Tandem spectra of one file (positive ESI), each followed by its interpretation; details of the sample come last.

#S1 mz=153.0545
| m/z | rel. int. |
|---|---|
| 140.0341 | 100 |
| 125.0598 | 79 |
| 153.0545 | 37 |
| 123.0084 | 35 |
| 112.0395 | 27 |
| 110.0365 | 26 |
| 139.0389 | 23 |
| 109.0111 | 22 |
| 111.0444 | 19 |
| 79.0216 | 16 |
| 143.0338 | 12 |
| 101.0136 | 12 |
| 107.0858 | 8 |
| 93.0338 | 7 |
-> Fragments with one fitting formula: 112.0395 C5H6NO2+. Formula: undetermined. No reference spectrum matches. tR 1.4 min.

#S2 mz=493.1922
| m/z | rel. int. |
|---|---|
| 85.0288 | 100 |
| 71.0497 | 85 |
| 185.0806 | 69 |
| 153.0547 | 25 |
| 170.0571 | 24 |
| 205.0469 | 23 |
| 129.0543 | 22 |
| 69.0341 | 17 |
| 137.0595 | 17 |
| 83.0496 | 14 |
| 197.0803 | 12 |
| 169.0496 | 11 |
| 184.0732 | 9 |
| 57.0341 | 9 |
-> Fragments with one fitting formula: 85.0288 C4H5O2+, 57.0341 C3H5O+. Formula: undetermined. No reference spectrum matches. tR 1.4 min.

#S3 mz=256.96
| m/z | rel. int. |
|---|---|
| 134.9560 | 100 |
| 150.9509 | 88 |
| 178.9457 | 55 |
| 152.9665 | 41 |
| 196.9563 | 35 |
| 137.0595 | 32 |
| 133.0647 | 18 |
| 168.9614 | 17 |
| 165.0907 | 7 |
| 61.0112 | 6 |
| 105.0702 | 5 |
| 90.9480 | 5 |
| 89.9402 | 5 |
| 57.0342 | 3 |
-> Reads as inorganic or metal-containing ion. tR 1.4 min.

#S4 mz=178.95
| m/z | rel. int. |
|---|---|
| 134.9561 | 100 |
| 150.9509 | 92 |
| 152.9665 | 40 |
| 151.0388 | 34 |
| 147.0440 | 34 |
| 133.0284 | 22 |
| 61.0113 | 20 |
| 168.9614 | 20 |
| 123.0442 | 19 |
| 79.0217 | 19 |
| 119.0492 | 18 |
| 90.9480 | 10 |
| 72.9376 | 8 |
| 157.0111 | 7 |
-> Reads as inorganic or metal-containing ion. tR 1.4 min.

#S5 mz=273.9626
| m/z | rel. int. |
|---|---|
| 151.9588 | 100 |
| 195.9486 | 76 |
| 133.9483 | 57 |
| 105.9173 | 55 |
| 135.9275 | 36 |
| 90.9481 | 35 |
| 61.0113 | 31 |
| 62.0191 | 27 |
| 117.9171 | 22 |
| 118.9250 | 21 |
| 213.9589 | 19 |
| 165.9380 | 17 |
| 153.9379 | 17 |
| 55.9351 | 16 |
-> Reads as inorganic or metal-containing ion. tR 1.4 min.

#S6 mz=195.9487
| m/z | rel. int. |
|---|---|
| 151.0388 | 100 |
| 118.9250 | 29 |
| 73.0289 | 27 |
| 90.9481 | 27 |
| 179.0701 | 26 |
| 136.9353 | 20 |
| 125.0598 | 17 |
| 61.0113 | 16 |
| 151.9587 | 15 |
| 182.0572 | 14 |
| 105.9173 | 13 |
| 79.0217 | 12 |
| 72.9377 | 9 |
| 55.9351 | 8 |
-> Reads as inorganic or metal-containing ion. tR 1.4 min.

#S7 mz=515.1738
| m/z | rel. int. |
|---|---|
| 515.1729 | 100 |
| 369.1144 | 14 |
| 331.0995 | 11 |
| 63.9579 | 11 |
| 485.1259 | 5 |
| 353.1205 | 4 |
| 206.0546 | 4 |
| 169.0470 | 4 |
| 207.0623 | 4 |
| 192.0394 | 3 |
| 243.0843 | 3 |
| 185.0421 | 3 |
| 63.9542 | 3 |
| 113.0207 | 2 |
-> Formula: undetermined. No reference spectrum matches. tR 1.4 min.

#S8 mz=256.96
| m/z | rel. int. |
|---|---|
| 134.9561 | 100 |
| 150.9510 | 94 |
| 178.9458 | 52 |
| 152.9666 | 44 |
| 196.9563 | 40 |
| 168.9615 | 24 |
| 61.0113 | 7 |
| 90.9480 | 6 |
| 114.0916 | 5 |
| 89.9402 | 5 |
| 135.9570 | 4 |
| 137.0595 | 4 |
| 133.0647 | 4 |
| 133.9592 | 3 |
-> Reads as inorganic or metal-containing ion. tR 1.5 min.

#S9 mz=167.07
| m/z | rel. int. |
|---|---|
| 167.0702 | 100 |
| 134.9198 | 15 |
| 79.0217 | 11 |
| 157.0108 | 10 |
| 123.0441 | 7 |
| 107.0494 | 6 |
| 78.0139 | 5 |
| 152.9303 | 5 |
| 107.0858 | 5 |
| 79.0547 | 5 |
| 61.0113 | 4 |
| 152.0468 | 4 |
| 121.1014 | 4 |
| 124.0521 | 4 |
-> Fragments with one fitting formula: 107.0858 C8H11+, 79.0547 C6H7+. Formula: undetermined. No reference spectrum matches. tR 1.5 min.

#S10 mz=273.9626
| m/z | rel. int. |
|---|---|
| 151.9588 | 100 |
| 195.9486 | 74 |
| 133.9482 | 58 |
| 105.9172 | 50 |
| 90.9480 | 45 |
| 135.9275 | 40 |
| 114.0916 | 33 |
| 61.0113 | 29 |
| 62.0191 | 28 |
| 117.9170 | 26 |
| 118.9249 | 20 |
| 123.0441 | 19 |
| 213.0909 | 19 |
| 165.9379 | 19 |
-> Reads as inorganic or metal-containing ion. tR 1.5 min.

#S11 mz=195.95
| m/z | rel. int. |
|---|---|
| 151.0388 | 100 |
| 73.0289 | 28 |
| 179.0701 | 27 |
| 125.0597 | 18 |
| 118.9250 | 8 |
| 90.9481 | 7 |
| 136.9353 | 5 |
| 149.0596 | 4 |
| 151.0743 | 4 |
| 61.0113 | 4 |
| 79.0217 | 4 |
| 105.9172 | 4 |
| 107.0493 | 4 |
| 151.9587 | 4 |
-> Reads as inorganic or metal-containing ion. tR 1.5 min.

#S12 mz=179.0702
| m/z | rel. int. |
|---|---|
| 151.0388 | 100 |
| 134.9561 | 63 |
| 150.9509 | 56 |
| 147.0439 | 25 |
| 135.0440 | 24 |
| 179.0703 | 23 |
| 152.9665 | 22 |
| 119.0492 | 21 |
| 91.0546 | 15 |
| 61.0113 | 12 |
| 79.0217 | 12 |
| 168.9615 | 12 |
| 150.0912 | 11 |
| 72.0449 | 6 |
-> Fragments with one fitting formula: 91.0546 C7H7+, 72.0449 C3H6NO+. Possible markers: 91.0546 (benzyl or tropylium). Formula: undetermined. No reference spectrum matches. tR 1.5 min.

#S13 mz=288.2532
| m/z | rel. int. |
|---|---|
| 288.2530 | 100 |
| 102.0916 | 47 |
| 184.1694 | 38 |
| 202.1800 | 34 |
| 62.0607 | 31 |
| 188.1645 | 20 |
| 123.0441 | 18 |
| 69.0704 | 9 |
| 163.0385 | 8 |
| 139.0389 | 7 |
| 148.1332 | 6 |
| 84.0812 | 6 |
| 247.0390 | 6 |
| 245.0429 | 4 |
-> Fragments with one fitting formula: 148.1332 C7H18NO2+, 84.0812 C5H10N+, 69.0704 C5H9+, 62.0607 C2H8NO+. Formula: undetermined. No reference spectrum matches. tR 1.5 min.

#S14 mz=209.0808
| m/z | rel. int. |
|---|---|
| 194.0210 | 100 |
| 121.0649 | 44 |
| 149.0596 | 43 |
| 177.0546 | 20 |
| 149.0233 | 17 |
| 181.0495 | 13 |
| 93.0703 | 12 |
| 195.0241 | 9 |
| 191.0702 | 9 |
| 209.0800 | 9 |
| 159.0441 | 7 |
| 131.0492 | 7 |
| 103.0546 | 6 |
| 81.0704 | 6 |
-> Fragments with one fitting formula: 103.0546 C8H7+, 93.0703 C7H9+, 81.0704 C6H9+. Formula: undetermined. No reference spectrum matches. tR 1.5 min.

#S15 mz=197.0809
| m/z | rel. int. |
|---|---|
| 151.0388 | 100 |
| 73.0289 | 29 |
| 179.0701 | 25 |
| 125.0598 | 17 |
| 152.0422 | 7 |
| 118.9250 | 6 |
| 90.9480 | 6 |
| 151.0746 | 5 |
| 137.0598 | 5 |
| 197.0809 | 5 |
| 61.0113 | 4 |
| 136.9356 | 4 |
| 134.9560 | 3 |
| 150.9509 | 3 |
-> Fragments with one fitting formula: 73.0289 C3H5O2+. Formula: undetermined. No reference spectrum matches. tR 1.5 min.

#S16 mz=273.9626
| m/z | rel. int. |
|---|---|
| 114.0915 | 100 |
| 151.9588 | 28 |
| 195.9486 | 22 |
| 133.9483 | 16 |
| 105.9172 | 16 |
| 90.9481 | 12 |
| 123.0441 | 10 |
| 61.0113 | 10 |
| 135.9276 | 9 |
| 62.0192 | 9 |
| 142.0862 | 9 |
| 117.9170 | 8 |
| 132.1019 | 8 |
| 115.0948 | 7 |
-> Reads as inorganic or metal-containing ion. tR 1.5 min.

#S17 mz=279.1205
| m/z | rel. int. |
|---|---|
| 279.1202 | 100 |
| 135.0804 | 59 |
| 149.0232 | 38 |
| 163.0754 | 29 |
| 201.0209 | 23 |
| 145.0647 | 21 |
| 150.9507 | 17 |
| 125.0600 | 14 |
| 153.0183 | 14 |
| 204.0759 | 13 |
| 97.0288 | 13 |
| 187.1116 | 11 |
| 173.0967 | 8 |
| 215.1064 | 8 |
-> Formula: undetermined. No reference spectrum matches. tR 1.6 min.

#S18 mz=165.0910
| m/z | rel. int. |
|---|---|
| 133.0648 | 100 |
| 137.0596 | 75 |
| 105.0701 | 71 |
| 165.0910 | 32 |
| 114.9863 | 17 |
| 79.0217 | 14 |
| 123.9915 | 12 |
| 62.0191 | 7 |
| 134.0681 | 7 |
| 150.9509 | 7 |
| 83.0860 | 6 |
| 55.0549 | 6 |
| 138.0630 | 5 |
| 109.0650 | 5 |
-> Fragments with one fitting formula: 105.0701 C8H9+, 83.0860 C6H11+, 55.0549 C4H7+. Formula: undetermined. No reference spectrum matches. tR 1.6 min.

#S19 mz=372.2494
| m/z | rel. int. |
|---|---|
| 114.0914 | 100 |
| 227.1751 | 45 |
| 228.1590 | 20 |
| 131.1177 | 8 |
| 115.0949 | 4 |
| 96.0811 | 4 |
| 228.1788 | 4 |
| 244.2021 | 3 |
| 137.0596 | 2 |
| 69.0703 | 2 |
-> Formula: undetermined. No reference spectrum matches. tR 1.6 min.

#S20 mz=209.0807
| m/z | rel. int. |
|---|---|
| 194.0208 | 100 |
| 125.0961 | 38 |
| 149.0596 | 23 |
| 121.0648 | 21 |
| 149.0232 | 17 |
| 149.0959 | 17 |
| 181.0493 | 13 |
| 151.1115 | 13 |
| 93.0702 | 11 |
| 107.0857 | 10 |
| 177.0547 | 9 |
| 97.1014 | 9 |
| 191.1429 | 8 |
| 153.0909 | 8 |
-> Fragments with one fitting formula: 107.0857 C8H11+, 93.0702 C7H9+. Formula: undetermined. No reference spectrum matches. tR 1.6 min.

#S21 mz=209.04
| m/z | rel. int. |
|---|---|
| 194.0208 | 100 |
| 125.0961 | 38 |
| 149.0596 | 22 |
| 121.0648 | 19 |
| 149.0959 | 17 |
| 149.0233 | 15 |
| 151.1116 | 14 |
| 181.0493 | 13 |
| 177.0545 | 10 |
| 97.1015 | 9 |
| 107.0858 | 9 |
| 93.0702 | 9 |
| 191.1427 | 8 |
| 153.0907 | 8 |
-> Likely calcium adduct ion: CaC5H15NO3S+. tR 1.6 min.

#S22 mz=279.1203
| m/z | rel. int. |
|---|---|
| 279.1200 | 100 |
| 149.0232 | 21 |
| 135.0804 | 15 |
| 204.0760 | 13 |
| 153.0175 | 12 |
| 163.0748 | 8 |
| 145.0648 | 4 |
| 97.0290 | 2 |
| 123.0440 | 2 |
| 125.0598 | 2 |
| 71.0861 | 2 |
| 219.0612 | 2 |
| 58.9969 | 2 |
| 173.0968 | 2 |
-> Fragments with one fitting formula: 71.0861 C5H11+. Formula: undetermined. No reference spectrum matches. tR 1.6 min.

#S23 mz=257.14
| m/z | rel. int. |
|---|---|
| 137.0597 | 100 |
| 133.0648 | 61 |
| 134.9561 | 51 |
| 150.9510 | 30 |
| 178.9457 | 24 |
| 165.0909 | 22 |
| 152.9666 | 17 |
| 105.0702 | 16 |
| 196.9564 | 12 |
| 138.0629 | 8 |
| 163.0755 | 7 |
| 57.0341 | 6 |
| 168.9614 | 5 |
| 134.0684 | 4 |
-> Fragments with one fitting formula: 105.0702 C8H9+, 57.0341 C3H5O+. Formula: undetermined. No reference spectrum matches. tR 1.6 min.

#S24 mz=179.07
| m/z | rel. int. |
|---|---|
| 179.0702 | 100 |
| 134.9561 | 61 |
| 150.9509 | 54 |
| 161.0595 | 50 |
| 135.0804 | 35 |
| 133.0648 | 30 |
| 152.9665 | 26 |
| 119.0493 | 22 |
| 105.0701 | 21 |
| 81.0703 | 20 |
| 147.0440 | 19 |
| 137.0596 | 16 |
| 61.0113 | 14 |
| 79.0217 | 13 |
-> Fragments with one fitting formula: 105.0701 C8H9+, 81.0703 C6H9+. Formula: undetermined. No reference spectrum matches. tR 1.6 min.

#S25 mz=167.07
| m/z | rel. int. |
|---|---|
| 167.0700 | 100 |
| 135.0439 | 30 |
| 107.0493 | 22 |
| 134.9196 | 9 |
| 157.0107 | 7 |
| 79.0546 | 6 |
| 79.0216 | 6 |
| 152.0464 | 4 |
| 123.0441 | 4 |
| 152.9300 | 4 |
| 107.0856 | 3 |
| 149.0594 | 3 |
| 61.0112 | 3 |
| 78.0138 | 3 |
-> Fragments with one fitting formula: 107.0856 C8H11+, 79.0546 C6H7+. Formula: undetermined. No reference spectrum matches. tR 1.6 min.

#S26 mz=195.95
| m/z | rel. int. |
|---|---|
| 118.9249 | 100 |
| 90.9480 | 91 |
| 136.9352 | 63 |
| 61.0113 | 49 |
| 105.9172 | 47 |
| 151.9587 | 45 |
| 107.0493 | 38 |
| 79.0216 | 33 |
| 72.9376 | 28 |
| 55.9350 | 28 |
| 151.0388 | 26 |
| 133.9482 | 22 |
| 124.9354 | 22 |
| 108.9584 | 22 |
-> Reads as inorganic or metal-containing ion. tR 1.7 min.

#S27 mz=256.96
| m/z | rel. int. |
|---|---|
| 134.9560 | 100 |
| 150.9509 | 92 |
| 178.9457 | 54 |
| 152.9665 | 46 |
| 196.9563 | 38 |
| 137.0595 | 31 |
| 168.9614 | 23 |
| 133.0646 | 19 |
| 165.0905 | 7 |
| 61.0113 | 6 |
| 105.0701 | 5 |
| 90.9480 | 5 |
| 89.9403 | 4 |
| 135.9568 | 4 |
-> Reads as inorganic or metal-containing ion. tR 1.7 min.

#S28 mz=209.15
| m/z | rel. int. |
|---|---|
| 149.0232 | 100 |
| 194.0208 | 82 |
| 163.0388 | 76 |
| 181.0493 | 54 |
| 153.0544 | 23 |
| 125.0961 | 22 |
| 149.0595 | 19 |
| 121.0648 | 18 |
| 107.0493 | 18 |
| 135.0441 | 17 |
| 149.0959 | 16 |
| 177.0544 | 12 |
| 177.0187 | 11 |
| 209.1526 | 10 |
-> Formula: undetermined. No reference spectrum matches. tR 1.7 min.

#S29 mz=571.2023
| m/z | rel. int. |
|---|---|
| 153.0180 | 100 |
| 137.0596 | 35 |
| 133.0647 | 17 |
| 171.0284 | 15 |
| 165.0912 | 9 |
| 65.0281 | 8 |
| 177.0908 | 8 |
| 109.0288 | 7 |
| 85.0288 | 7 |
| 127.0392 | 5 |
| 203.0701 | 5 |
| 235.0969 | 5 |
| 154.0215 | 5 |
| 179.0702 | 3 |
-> Fragments with one fitting formula: 85.0288 C4H5O2+. Formula: undetermined. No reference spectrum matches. tR 1.7 min.

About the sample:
Source: Euphorbiaceae
MS platform: Q-Exactive Plus
Study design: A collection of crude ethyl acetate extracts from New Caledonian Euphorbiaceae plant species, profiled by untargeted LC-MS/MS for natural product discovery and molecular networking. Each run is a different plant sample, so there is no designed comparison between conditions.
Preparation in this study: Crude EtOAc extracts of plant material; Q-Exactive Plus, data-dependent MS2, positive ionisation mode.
Setting: New Caledonia
Material: plant crude extract
Method: Q-Exactive Plus, ddMS2, positive mode
Extract: ethyl acetate
Project: New Caledonian Euphorbiaceae part1
Keywords: euphorbiaceae, new-caledonia
Repository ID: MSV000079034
